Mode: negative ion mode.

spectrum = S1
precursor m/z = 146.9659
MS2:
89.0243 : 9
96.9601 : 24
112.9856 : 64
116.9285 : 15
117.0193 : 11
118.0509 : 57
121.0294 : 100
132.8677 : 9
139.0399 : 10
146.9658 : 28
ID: Not annotated.

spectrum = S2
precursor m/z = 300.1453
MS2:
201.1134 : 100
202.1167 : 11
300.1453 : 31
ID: The ion is C14H22NO6-. (p = 0.90).
Peak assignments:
  300.1453 precursor
  201.1134 C10H17O4- (loss of C4H5NO2)

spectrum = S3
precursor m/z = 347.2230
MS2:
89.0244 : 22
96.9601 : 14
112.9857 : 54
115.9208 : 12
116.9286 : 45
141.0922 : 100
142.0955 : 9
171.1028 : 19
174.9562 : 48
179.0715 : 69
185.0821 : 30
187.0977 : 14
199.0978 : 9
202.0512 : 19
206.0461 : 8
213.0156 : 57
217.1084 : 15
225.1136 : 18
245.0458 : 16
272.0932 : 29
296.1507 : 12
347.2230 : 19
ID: Ion formula probably C21H31O4-. Much of the strong signal is not assigned to this ion.

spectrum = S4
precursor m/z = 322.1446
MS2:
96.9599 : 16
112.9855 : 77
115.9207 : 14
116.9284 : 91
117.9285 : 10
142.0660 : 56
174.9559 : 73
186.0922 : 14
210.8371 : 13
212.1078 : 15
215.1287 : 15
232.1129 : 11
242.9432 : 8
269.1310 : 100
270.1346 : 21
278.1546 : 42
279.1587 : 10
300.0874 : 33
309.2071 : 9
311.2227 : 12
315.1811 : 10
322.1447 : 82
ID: The ion is C20H20NO3-. This scan alone may not settle the call. Much of the strong signal is not assigned to this ion.

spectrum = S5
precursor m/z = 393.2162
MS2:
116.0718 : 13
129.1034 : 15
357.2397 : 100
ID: Ion formula probably C18H34ClN2O5-. (p = 0.62).
Peak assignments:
  357.2397 C18H33N2O5- (loss of HCl)
  129.1034 C6H13N2O-
  116.0718 C5H10NO2-

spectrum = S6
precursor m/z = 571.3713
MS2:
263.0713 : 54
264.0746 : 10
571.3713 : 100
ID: C28H51N4O8-; most likely C28H52N4O8 as [M-H]-. No structure assigned. This scan alone may not settle the call. (p = 0.91).
Peak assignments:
  571.3713 precursor
  263.0713 C17H11O3-

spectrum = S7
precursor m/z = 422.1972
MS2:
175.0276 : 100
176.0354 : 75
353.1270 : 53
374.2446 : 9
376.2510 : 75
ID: Ion formula probably C25H28NO5-. (p = 0.89).
Peak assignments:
  353.1270 C20H19NO5-•
  176.0354 C9H6NO3-
  175.0276 C9H5NO3-•

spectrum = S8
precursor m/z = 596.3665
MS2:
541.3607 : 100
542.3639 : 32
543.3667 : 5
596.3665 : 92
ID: C29H50N5O8-; most likely C29H51N5O8 as [M-H]-. No structure assigned. This scan alone may not settle the call. (p = 0.91).
Peak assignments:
  596.3665 precursor
  541.3607 C27H49N4O7- (loss of C2HNO)
